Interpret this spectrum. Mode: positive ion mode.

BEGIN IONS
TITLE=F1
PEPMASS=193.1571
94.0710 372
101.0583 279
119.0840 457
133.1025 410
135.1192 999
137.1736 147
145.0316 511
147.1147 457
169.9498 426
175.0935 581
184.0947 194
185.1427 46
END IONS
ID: Ion formula C13H21O+; adduct and structure open. This scan alone may not settle the call. Some main peaks are unassigned, so the spectrum may be mixed. Elutes at 4.0 min.

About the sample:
Source: Homo sapiens
Acquired on: maXis
Study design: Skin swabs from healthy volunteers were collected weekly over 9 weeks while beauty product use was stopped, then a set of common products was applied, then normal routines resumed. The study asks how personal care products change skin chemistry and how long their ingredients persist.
This injection: material: skin swab, Foot; clinical group: healthy; treatment: personal products resumed; method: C18 positive ESI, maXis Q-TOF; time: week 9
Dataset: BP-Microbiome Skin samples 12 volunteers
